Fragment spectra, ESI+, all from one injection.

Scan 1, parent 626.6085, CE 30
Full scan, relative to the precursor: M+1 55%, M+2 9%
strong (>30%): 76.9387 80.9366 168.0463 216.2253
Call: Ion formula probably C39H80NO4+. A better scan would help confirm this. Some main peaks are unassigned, so the spectrum may be mixed. RT = 1133 s

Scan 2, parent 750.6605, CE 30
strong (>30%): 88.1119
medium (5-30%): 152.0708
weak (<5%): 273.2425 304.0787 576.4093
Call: Ion formula probably C46H88NO6+. A better scan would help confirm this. Estimated probability 0.75. The spectrum may be mixed. RT = 1133 s.
Peak formulas, by exact mass: 152.0708 = C8H10NO2+

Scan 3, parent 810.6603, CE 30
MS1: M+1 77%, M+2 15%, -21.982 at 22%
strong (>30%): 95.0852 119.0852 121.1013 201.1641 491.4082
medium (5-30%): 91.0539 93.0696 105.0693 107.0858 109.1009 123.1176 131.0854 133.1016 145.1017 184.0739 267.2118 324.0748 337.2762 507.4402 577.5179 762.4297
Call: Ion formula probably C51H88NO6+. RT = 1133 s.
Peak formulas, by exact mass: 91.0539 = C7H7+; 93.0696 = C7H9+; 95.0852 = C7H11+; 105.0693 = C8H9+; 107.0858 = C8H11+; 109.1009 = C8H13+; 119.0852 = C9H11+; 121.1013 = C9H13+; 123.1176 = C9H15+; 131.0854 = C10H11+; 133.1016 = C10H13+; 145.1017 = C11H13+; 201.1641 = C15H21+; 337.2762 = C24H35N+•; 491.4082 = C31H55O4+; 507.4402 = C32H59O4+; 577.5179 = C37H69O4+

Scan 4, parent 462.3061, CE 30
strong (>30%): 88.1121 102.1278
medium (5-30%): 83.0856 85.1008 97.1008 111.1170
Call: Formula candidates: C23H44NO8+ (100% of fragment height). If C23H44NO8+: fragments: 111.1170 C8H15+, 97.1008 C7H13+, 85.1008 C6H13+, 83.0856 C6H11+. The spectrum may be mixed. RT = 1135 s

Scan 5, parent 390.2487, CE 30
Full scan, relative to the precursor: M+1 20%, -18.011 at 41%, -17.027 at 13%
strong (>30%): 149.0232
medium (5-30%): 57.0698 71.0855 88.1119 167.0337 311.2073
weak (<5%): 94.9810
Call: Ion formula probably C19H36NO7+. This ion alone may not settle the call. Estimated probability 0.65. RT = 1134 s.
Peak formulas, by exact mass: 57.0698 = C4H9+; 71.0855 = C5H11+; 88.1119 = C5H14N+; 149.0232 = C8H5O3+; 167.0337 = C8H7O4+

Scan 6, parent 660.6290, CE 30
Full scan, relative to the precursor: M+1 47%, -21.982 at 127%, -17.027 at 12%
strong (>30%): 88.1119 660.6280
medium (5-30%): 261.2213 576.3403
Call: Likely the lipid Cer 41:0;O2 (C41H83NO3, [M+Na]+). This ion alone may not settle the call. Estimated probability 0.75. RT = 1133 s.
Peak formulas, by exact mass: 88.1119 = C5H14N+; 261.2213 = C18H29O+; 660.6280 = C41H83NNaO3+ (precursor)

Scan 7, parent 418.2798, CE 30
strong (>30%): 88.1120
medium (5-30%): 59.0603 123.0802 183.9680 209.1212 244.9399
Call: Ion formula probably C21H40NO7+. A better scan would help confirm this. Estimated probability 0.84. The spectrum may be mixed. RT = 1133 s.
Peak formulas, by exact mass: 88.1120 = C5H14N+; 123.0802 = C8H11O+

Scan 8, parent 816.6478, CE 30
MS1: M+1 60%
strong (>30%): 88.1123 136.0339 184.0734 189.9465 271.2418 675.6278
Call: Ion formula probably C46H91NO8P+. Estimated probability 0.75. RT = 1134 s.
Peak formulas, by exact mass: 88.1123 = C5H14N+; 184.0734 = C5H15NO4P+; 271.2418 = C20H31+; 675.6278 = C44H83O4+

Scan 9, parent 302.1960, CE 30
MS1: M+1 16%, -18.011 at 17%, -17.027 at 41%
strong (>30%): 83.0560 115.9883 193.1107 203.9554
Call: Ion formula probably C15H28NO5+. A better scan would help confirm this. Some main peaks are unassigned, so the spectrum may be mixed. RT = 1134 s

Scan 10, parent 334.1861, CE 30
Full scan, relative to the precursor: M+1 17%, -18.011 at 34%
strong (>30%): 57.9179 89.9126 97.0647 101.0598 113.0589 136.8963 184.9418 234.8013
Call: Ion formula probably C15H28NO7+. A better scan would help confirm this. Some main peaks are unassigned, so the spectrum may be mixed. RT = 1133 s

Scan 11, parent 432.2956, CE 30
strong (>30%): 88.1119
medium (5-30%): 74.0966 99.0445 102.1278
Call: Ion formula probably C22H42NO7+. Estimated probability 0.90. The spectrum may be mixed. RT = 1133 s.
Peak formulas, by exact mass: 74.0966 = C4H12N+; 88.1119 = C5H14N+; 99.0445 = C5H7O2+; 102.1278 = C6H16N+

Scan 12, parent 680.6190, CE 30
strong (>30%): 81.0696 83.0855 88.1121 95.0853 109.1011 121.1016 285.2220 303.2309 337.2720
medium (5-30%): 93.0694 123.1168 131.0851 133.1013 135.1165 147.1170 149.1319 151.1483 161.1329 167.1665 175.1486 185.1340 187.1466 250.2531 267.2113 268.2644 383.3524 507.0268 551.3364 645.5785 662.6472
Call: By mass alone: 151.1483 C11H19+, 149.1319 C11H17+, 147.1170 C11H15+, 135.1165 C10H15+, 133.1013 C10H13+, 131.0851 C10H11+, 123.1168 C9H15+, 109.1011 C8H13+, 95.0853 C7H11+, 93.0694 C7H9+, 88.1121 C5H14N+, 83.0855 C6H11+, 81.0696 C6H9+. The spectrum may be mixed. RT = 1133 s

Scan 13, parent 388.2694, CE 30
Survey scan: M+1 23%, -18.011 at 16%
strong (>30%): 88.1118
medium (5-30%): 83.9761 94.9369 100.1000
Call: Ion formula probably C20H38NO6+. A better scan would help confirm this. Estimated probability 0.77. RT = 1135 s.
Peak formulas, by exact mass: 88.1118 = C5H14N+

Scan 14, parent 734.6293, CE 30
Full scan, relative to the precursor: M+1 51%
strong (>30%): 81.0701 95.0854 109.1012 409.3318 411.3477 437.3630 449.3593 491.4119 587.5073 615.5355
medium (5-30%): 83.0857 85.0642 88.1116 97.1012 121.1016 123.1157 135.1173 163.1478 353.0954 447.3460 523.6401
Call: Ion formula probably C45H84NO6+. RT = 1134 s.
Peak formulas, by exact mass: 81.0701 = C6H9+; 83.0857 = C6H11+; 85.0642 = C5H9O+; 95.0854 = C7H11+; 97.1012 = C7H13+; 109.1012 = C8H13+; 121.1016 = C9H13+; 123.1157 = C9H15+; 135.1173 = C10H15+; 163.1478 = C12H19+; 437.3630 = C27H49O4+; 447.3460 = C28H47O4+; 615.5355 = C40H71O4+

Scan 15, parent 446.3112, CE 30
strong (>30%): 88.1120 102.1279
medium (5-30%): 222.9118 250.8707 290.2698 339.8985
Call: Formula candidates: C23H44NO7+ (52% of fragment height). If C23H44NO7+: assigned ions: 102.1279 C6H16N+, 88.1120 C5H14N+. The spectrum may be mixed. RT = 1133 s

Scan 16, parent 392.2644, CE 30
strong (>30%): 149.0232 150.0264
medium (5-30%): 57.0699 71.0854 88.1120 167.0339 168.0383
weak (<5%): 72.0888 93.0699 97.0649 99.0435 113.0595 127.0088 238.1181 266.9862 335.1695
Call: Ion formula probably C19H38NO7+. This ion alone may not settle the call. Estimated probability 0.75. The spectrum may be mixed. RT = 1133 s.
Peak formulas, by exact mass: 57.0699 = C4H9+; 71.0854 = C5H11+; 88.1120 = C5H14N+; 149.0232 = C8H5O3+; 167.0339 = C8H7O4+

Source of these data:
Organism: Caenorhabditis elegans
Acquired on: Thermo Orbitrap ID-X Tribrid
Method: positive mode lipidomics, C18
Time: day 1 adult
Genotype: wild type
Medium: NGM plates with OP50, 51 mM NaCl
Material: whole worms (day 1 adults)
Sample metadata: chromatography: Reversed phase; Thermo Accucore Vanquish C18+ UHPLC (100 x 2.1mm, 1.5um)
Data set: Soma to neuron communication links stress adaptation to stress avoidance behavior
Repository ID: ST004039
